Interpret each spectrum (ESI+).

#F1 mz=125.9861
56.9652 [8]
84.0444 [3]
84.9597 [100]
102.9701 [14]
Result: Probably not a sample metabolite as such: calcium adduct ion, CaC3H4NO2+. Retention 0.6 min.

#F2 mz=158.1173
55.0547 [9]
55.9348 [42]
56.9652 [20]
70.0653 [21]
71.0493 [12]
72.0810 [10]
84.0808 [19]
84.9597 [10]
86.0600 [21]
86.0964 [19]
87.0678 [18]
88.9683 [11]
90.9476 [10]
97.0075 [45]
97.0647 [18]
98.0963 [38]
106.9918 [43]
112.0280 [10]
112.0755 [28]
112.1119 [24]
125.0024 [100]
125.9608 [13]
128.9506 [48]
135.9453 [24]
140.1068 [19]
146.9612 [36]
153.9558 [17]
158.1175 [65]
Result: C8H16NO2+; most likely C8H15NO2 as [M+H]+. No structure assigned. Some main peaks are unassigned, so the spectrum may be mixed. Retention 0.7 min.

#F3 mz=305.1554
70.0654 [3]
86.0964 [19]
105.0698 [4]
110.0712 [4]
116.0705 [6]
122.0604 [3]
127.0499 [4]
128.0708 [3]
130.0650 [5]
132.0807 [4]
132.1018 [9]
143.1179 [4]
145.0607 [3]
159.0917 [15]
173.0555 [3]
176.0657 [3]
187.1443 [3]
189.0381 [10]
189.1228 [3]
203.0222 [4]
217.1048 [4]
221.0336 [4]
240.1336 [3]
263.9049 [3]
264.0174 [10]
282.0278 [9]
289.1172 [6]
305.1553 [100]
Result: Fragments with one fitting formula: 110.0712 C5H8N3+, 105.0698 C8H9+, 86.0964 C5H12N+, 70.0654 C4H8N+. Often a marker: 110.0712 (histidine immonium), 86.0964 (leucine or isoleucine immonium), 70.0654 (proline immonium); isomers are possible. Retention 0.6 min.

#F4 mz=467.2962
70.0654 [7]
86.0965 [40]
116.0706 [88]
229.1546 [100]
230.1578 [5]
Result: Fragments with one fitting formula: 116.0706 C5H10NO2+, 86.0965 C5H12N+, 70.0654 C4H8N+. Often a marker: 86.0965 (leucine or isoleucine immonium); isomers are possible. Retention 0.7 min.

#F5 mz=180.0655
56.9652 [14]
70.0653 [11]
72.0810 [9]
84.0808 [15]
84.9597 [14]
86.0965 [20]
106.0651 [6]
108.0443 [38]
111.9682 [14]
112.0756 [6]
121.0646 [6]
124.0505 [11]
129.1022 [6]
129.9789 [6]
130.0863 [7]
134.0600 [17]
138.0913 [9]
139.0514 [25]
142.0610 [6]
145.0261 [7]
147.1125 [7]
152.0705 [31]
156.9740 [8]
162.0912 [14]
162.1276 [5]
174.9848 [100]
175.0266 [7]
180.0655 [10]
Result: Tentative composition C9H10NO3+. Some main peaks are unassigned, so the spectrum may be mixed. Retention 0.7 min.

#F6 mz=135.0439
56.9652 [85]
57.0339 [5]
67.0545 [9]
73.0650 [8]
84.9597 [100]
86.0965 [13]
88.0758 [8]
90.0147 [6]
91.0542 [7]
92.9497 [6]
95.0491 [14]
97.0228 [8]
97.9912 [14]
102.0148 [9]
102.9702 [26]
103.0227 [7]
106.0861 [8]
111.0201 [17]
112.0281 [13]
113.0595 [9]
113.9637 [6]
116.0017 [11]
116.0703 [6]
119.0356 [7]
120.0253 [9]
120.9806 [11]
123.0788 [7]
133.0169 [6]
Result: Fragments with one fitting formula: 95.0491 C6H7O+, 91.0542 C7H7+, 88.0758 C4H10NO+, 73.0650 C4H9O+, 67.0545 C5H7+, 57.0339 C3H5O+. Retention 0.8 min.

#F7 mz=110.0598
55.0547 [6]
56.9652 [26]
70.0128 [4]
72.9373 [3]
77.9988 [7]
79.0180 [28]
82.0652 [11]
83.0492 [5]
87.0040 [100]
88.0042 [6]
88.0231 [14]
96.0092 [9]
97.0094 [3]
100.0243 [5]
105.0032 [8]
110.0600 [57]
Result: Tentative composition C6H8NO+. A better scan would help confirm this. Some main peaks are unassigned, so the spectrum may be mixed. Retention 0.7 min.

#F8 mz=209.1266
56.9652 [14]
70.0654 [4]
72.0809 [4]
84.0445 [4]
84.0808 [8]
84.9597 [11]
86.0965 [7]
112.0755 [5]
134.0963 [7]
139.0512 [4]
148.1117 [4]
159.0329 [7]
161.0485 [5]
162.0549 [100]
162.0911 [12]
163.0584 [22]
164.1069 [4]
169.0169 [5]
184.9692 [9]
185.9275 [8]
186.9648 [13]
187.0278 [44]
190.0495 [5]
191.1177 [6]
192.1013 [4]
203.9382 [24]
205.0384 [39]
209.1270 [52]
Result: Tentative composition C9H18N2NaO2+. This ion alone may not settle the call. Some main peaks are unassigned, so the spectrum may be mixed. Retention 0.7 min.

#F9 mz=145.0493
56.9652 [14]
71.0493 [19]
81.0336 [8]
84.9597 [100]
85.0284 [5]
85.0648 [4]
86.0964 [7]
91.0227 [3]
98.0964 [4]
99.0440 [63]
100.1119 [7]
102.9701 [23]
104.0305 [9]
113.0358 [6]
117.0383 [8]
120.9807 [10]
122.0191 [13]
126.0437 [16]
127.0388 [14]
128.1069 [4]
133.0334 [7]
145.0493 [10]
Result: Tentative composition C6H9O4+. Some main peaks are unassigned, so the spectrum may be mixed. Retention 0.7 min.

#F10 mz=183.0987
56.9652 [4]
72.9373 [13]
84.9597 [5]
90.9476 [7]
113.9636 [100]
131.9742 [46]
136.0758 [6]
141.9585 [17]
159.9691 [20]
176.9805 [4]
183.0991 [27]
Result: Likely inorganic or metal-containing ion. Retention 0.7 min.

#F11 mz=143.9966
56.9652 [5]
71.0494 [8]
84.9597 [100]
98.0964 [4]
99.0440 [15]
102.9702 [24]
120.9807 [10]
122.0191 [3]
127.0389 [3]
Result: Likely inorganic or metal-containing ion. A better scan would help confirm this. Retention 0.7 min.

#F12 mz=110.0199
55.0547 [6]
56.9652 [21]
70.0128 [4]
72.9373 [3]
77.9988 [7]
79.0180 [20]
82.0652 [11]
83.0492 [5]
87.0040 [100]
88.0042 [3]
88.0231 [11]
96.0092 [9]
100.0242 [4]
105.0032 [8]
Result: Probably not a sample metabolite as such: magnesium adduct ion, MgC2H4N3O+. A better scan would help confirm this. Retention 0.7 min.

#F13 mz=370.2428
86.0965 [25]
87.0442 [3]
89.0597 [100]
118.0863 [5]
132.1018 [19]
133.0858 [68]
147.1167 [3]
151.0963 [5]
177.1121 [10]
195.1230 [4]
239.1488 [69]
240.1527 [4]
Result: Tentative composition C17H32N5O4+. This ion alone may not settle the call. Retention 0.6 min.
Fragment ions: m/z 86.0965 C5H12N+; m/z 118.0863 C5H12NO2+; m/z 132.1018 C6H14NO2+; m/z 151.0963 C6H15O4+; m/z 239.1488 C11H19N4O2+

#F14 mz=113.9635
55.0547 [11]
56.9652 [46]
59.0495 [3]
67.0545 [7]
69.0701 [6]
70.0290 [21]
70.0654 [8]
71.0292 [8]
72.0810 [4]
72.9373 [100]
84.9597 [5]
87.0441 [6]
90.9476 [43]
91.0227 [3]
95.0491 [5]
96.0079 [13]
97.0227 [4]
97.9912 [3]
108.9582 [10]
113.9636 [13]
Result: Probably not a sample metabolite as such: iron adduct ion, FeC2H4NO+. Retention 0.6 min.

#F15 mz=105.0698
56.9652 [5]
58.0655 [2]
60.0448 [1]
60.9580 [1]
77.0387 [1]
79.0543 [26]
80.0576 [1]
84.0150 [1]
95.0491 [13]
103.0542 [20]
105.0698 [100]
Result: The ion is C8H9+. Retention 0.7 min.

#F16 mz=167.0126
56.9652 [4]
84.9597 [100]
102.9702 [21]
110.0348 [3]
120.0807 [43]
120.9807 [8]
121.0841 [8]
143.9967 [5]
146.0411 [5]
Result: Probably not a sample metabolite as such: calcium adduct ion, CaC5H7N2O2+. Retention 0.7 min.

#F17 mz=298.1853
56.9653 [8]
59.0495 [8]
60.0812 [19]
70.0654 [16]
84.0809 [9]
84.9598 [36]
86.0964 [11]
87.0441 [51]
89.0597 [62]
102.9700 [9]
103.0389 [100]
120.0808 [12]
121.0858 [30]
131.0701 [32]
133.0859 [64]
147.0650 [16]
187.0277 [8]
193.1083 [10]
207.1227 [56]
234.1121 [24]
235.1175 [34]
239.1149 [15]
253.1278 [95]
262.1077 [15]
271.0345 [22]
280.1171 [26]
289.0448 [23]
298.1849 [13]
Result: C12H28NO7+; most likely C12H24O7 as [M+NH4]+. No structure assigned. Retention 0.7 min.
Fragment ions: m/z 59.0495 C3H7O+; m/z 87.0441 C4H7O2+; m/z 89.0597 C4H9O2+; m/z 103.0389 C4H7O3+; m/z 121.0858 C5H13O3+; m/z 131.0701 C6H11O3+; m/z 147.0650 C6H11O4+; m/z 207.1227 C9H19O5+; m/z 235.1175 C10H19O6+; m/z 253.1278 C10H21O7+; m/z 298.1849 C12H28NO7+ precursor

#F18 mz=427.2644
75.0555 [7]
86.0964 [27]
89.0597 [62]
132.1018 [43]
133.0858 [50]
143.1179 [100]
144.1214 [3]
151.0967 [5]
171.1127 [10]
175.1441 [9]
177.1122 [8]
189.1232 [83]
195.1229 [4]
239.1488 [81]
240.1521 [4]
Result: Fragments with one fitting formula: 171.1127 C8H15N2O2+, 143.1179 C7H15N2O+, 132.1018 C6H14NO2+, 89.0597 C4H9O2+, 86.0964 C5H12N+, 75.0555 C2H7N2O+. Often a marker: 89.0597 (polyethylene glycol unit), 86.0964 (leucine or isoleucine immonium); isomers are possible. Tentative formulas, best first: C18H39N2O9+ (score 0.16, explains 92%). Retention 0.6 min.

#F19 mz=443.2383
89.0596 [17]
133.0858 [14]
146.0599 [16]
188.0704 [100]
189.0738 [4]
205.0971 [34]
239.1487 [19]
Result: Tentative formulas, best first: C21H35N2O8+ (score 0.55, explains 92%). Top candidate: [M+H]+ of C21H34N2O8. If C21H35N2O8+: fragments: 239.1487 C10H23O6+, 205.0971 C11H13N2O2+, 188.0704 C11H10NO2+, 146.0599 C9H8NO+, 89.0596 C4H9O2+. Retention 0.8 min.

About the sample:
Species: Homo sapiens
Instrument: Q Exactive
Study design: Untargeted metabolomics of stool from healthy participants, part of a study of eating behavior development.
Sample metadata: material: stool; extract: ethanol-water (9:1); clinical group: healthy; method: C18 RP-UHPLC, Q Exactive, positive mode
Study: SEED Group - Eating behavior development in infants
